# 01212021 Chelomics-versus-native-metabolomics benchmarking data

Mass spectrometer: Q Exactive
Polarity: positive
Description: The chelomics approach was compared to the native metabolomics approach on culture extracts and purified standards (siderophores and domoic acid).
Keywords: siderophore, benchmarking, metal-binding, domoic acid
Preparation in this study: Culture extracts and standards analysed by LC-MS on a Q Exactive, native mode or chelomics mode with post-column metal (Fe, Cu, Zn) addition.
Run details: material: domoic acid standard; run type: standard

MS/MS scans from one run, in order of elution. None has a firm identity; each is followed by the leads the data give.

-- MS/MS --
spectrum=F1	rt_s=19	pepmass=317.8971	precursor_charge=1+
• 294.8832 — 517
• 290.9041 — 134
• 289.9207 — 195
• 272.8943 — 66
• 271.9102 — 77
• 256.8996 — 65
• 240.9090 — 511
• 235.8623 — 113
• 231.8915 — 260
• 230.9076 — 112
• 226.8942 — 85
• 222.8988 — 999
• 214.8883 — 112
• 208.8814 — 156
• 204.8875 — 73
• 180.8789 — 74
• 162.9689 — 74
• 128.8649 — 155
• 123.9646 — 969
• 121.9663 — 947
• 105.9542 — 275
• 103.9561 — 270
Likely inorganic or metal-containing ion.

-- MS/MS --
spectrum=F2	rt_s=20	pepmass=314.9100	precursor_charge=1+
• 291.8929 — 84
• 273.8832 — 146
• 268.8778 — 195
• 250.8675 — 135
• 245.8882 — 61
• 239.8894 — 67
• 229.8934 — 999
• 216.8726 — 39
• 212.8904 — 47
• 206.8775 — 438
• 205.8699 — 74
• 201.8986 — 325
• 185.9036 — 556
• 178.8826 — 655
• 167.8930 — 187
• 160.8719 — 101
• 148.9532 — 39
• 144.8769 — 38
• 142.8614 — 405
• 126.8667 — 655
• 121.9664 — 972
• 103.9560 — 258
Likely inorganic or metal-containing ion.

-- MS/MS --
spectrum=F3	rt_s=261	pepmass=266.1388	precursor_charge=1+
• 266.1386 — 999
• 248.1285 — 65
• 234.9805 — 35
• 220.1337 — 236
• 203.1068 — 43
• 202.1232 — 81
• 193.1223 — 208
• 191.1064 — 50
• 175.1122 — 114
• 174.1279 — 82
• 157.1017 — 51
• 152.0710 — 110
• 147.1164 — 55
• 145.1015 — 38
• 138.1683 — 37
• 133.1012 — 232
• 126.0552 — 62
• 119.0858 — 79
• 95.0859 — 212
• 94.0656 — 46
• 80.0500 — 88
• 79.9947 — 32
Ion formula probably C14H20NO4+. This spectrum alone may not be enough to confirm it.
Peak formulas, by exact mass: 80.0500 C5H6N+ (C9H14O4 lost) | 94.0656 C6H8N+ (C8H12O4 lost) | 95.0859 C7H11+ (C7H9NO4 lost) | 119.0858 C9H11+ (C5H9NO4 lost) | 126.0552 C6H8NO2+ (C8H12O2 lost) | 133.1012 C10H13+ (C4H7NO4 lost) | 145.1015 C11H13+ (C3H7NO4 lost) | 147.1164 C11H15+ (C3H5NO4 lost) | 152.0710 C8H10NO2+ (C6H10O2 lost) | 157.1017 C12H13+ (C2H7NO4 lost) | 174.1279 C12H16N+ (C2H4O4 lost) | 175.1122 C12H15O+ (C2H5NO3 lost) | 191.1064 C12H15O2+ (C2H5NO2 lost) | 193.1223 C12H17O2+ (C2H3NO2 lost) | 202.1232 C13H16NO+ (CH2O2 + H2O lost) | 203.1068 C13H15O2+ (CH5NO2 lost) | 220.1337 C13H18NO2+ (CH2O2 lost) | 248.1285 C14H18NO3+ (H2O lost) | 266.1386 precursor

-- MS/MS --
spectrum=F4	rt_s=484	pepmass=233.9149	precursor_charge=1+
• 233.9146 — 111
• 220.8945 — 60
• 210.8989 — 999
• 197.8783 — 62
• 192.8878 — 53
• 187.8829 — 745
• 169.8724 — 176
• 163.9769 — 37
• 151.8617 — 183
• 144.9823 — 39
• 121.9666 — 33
Likely inorganic or metal-containing ion.
